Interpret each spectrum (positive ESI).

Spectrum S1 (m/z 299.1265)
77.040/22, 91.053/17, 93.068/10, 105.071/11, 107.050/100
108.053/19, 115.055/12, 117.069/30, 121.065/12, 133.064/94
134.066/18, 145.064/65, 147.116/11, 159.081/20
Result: Likely Enterolactone, O=C1OCC(Cc2cccc(O)c2)C1Cc1cccc(O)c1 (C18H18O4, [M+H]+). Class: Furanoid lignans. Confidence 0.81. RT = 292 s.
Structure candidates for C18H18O4 [M+H]+, most likely first: Enterolactone, O=C1OCC(Cc2cccc(O)c2)C1Cc1cccc(O)c1, p=81%; 4,5-bis[(3-hydroxyphenyl)methyl]oxolan-3-one, O=C1COC(Cc2cccc(O)c2)C1Cc1cccc(O)c1, p=6%; something else, p=13%
Peaks: m/z 91.053 C7H7+ benzyl/tropylium; m/z 93.068 C7H9+; m/z 107.050 C7H7O+ (*Cc1cccc(O)c1); m/z 117.069 C9H9+; m/z 121.065 C8H9O+; m/z 133.064 C9H9O+; m/z 145.064 C10H9O+; m/z 147.116 C11H15+; m/z 159.081 C11H11O+

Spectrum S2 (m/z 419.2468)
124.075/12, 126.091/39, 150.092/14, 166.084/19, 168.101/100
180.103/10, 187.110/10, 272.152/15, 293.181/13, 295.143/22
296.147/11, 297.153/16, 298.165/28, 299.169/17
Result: By mass alone: 150.092 C9H12NO+. No formula scored well. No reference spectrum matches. RT = 307 s

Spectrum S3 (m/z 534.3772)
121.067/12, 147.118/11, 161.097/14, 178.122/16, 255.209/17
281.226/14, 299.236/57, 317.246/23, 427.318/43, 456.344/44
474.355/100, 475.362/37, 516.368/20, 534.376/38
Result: C31H52NO6+; most likely C31H51NO6 as [M+H]+. No structure assigned. Confidence 0.73. RT = 295 s.
Peaks: m/z 161.097 C11H13O+; m/z 178.122 C11H16NO+; m/z 255.209 C19H27+; m/z 281.226 C21H29+; m/z 299.236 C21H31O+; m/z 317.246 C21H33O2+; m/z 427.318 C28H43O3+; m/z 456.344 C29H46NO3+ (loss of C2H6O3); m/z 474.355 C29H48NO4+ (loss of C2H4O2); m/z 516.368 C31H50NO5+ (loss of H2O); m/z 534.376 precursor

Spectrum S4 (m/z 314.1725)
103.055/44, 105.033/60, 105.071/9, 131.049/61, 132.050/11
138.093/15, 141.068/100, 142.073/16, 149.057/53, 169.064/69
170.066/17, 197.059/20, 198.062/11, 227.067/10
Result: Ion formula C19H24NO3+; adduct and structure open. Class: Benzodioxoles. A better scan would help confirm this. Confidence 0.93. RT = 380 s.
Peaks: m/z 105.033 C7H5O+; m/z 131.049 C9H7O+; m/z 141.068 C11H9+; m/z 169.064 C12H9O+; m/z 197.059 C13H9O2+

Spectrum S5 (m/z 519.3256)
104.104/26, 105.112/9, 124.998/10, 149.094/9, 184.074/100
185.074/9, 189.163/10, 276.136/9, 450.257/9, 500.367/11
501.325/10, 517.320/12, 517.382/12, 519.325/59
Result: No formula scored well. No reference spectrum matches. RT = 370 s

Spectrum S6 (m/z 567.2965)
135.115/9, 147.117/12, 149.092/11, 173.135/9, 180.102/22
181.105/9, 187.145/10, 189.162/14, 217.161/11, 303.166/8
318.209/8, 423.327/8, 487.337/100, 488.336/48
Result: By mass alone: 147.117 C11H15+. No formula scored well. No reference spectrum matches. RT = 316 s

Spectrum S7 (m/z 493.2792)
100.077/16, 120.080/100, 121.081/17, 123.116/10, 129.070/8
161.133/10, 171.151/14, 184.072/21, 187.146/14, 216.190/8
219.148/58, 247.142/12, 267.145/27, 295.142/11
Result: By mass alone: 161.133 C12H17+, 129.070 C10H9+, 123.116 C9H15+, 120.080 C8H10N+. No formula scored well. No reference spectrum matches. RT = 378 s

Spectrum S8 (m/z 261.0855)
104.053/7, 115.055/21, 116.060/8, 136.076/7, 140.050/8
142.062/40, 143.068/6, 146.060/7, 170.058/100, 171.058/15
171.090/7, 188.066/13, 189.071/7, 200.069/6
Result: C13H13N2O4+; most likely C13H12N2O4 as [M+H]+. No structure assigned. Confidence 0.78. RT = 183 s.
Structure candidates for C13H12N2O4 [M+H]+, most likely first: O=C(O)C1Cc2c([nH]c3ccccc23)C(C(=O)O)N1, p=23%; something else, p=77%
Peaks: m/z 115.055 C9H7+; m/z 136.076 C8H10NO+; m/z 140.050 C10H6N+; m/z 146.060 C9H8NO+; m/z 171.090 C11H11N2+ (loss of C2H2O4); m/z 200.069 C12H10NO2+ (loss of CH3NO2)

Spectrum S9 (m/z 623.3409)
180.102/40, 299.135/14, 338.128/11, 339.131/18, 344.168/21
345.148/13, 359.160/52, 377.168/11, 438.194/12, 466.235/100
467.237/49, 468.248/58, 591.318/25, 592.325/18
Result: Mass differences fit CH4O to 591.318. No formula scored well. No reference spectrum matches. RT = 259 s

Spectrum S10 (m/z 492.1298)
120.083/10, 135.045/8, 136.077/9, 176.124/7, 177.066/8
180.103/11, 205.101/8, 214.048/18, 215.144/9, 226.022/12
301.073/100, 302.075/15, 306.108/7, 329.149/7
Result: No formula scored well. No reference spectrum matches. RT = 196 s

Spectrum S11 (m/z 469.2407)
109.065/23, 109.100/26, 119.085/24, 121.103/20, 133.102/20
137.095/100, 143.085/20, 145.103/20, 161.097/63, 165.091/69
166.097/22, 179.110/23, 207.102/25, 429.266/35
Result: Best ion formula, uncertain: C24H37O9+. Confidence 0.81. RT = 309 s.
Peaks: m/z 109.065 C7H9O+; m/z 109.100 C8H13+; m/z 119.085 C9H11+; m/z 137.095 C9H13O+; m/z 143.085 C11H11+; m/z 165.091 C10H13O2+; m/z 207.102 C12H15O3+

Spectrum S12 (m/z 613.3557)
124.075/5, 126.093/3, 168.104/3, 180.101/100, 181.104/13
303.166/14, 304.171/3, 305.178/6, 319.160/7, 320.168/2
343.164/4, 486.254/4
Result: Best ion formula, uncertain: C33H49N4O7+. Class: Tetrapyrroles and derivatives. Confidence 0.77. RT = 282 s.
Peaks: m/z 124.075 C7H10NO+; m/z 180.101 C10H14NO2+; m/z 303.166 C12H23N4O5+; m/z 319.160 C12H23N4O6+; m/z 343.164 C19H23N2O4+

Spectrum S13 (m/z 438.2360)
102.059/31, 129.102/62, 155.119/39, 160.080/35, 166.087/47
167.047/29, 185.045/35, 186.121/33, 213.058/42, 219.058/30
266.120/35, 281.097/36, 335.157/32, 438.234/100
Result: Ion formula C25H32N3O4+; adduct and structure open. A better scan would help confirm this. RT = 195 s

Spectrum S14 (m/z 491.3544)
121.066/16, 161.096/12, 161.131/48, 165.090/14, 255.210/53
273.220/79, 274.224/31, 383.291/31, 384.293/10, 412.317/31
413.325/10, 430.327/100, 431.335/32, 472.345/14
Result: C29H48NO5+; most likely C29H47NO5 as [M+H]+. No structure assigned. Class: Steroids and steroid derivatives. The selected precursor is its M+1 isotope peak. Confidence 0.82. RT = 294 s

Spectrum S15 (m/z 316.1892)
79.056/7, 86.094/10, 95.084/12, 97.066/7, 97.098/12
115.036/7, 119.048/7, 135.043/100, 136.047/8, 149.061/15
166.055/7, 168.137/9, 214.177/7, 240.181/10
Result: Best ion formula, uncertain: C19H26NO3+. Confidence 0.87. RT = 391 s.
Peaks: m/z 95.084 C7H11+; m/z 119.048 C8H7O+; m/z 135.043 C8H7O2+; m/z 168.137 C10H18NO+

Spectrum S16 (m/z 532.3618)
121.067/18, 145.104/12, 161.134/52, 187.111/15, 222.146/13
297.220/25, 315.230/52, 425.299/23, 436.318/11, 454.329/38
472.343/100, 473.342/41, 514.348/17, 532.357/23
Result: Best ion formula, uncertain: C31H50NO6+. Confidence 0.66. RT = 315 s.
Peaks: m/z 187.111 C13H15O+; m/z 297.220 C21H29O+; m/z 315.230 C21H31O2+; m/z 436.318 C29H42NO2+ (loss of C2H8O4); m/z 454.329 C29H44NO3+ (loss of C2H6O3); m/z 472.343 C29H46NO4+ (loss of C2H4O2); m/z 514.348 C31H48NO5+ (loss of H2O); m/z 532.357 precursor

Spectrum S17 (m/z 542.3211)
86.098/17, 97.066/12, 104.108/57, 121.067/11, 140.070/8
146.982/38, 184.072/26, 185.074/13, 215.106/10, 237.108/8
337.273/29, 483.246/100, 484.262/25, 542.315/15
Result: Probably LPC 20:5, C28H48NO7P, as [M+H]+. Confidence 0.71. RT = 390 s.
Peaks: m/z 104.108 C5H14NO+; m/z 140.070 C7H10NO2+; m/z 184.072 C5H15NO4P+; m/z 215.106 C14H15O2+; m/z 337.273 C21H37O3+; m/z 483.246 C25H40O7P+ (loss of C3H9N)

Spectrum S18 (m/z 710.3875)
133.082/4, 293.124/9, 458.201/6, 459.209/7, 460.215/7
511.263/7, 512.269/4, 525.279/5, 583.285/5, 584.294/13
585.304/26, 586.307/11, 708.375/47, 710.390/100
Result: Formula candidates: C40H56NO10+, score 0.16. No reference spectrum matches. RT = 290 s

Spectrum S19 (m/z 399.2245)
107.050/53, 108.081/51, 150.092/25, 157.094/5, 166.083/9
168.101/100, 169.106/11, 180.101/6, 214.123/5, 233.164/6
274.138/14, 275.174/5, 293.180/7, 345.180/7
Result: C23H31N2O4+; most likely C23H30N2O4 as [M+H]+. No structure assigned. Confidence 0.81. RT = 291 s.
Peaks: m/z 107.050 C7H7O+; m/z 108.081 C7H10N+; m/z 168.101 C9H14NO2+; m/z 180.101 C10H14NO2+; m/z 214.123 C14H16NO+; m/z 233.164 C14H21N2O+; m/z 275.174 C16H23N2O2+; m/z 345.180 C19H25N2O4+ (loss of C4H6)

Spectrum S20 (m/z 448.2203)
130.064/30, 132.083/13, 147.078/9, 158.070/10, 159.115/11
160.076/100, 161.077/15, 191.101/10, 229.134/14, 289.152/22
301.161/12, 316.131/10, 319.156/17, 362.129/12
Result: By mass alone: 130.064 C9H8N+. No formula scored well. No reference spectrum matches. RT = 350 s

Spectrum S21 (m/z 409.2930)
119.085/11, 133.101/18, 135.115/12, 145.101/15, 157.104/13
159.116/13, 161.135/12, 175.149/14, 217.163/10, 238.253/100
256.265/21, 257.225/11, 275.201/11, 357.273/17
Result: C24H41O5+; most likely C24H40O5 as [M+H]+. No structure assigned. Some main peaks are unassigned, so the spectrum may be mixed. RT = 370 s

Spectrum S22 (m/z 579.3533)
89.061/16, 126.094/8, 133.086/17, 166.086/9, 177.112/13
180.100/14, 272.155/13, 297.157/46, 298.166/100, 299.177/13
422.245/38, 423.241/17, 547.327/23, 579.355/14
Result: Mass differences fit CH4O to 547.327. No formula scored well. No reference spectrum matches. RT = 283 s

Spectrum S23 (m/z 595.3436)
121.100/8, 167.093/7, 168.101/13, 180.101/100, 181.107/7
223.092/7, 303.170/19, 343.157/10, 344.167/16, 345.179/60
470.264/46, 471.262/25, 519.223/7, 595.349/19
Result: Best ion formula, uncertain: C33H47N4O6+. Confidence 0.54. RT = 329 s.
Peaks: m/z 121.100 C9H13+; m/z 168.101 C9H14NO2+; m/z 180.101 C10H14NO2+; m/z 223.092 C7H15N2O6+; m/z 303.170 C17H23N2O3+; m/z 345.179 C19H25N2O4+; m/z 471.262 C30H35N2O3+; m/z 595.349 precursor

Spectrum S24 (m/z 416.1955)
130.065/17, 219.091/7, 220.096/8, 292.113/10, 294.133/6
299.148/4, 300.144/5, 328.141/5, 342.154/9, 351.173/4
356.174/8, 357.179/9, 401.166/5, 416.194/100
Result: Mass differences fit C2H4O2 to 356.174. By mass alone: 130.065 C9H8N+. No formula scored well. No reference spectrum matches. RT = 295 s

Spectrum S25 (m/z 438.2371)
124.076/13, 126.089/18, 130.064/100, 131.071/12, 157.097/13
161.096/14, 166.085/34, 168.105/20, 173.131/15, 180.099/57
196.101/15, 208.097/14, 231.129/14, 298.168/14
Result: By mass alone: 130.064 C9H8N+. No formula scored well. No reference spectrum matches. RT = 297 s

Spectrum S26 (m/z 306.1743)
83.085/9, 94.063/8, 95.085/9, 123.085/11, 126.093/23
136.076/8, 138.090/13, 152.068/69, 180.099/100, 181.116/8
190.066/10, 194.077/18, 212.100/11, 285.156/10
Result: By mass alone: 95.085 C7H11+, 83.085 C6H11+. No formula scored well. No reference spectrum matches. RT = 256 s

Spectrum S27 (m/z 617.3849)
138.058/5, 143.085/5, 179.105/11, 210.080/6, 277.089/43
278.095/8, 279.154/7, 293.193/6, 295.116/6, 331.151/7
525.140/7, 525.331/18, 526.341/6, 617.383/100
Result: No formula scored well. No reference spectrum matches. RT = 409 s

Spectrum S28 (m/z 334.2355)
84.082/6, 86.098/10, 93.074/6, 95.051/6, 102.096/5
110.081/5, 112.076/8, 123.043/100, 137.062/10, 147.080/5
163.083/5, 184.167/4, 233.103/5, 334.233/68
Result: Formula candidates: C20H32NO3+, score 0.84. The first would be C20H31NO3 as [M+H]+. Assuming C20H32NO3+: fragment formulas: 147.080 C10H11O+, 123.043 C7H7O2+, 112.076 C6H10NO+. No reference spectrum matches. RT = 361 s

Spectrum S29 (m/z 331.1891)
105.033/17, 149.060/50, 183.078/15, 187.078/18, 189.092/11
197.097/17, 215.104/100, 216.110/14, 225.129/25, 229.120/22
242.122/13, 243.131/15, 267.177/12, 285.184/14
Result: Ion formula C20H27O4+; adduct and structure open. A better scan would help confirm this. Some main peaks are unassigned, so the spectrum may be mixed. RT = 388 s

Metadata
The study covers: Homo sapiens, Bacteria
Acquired on: Orbitrap Fusion
Preparation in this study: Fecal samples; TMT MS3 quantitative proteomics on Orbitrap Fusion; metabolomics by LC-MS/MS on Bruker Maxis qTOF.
Data set: UC Severity Multiomics MSV000082094
MassIVE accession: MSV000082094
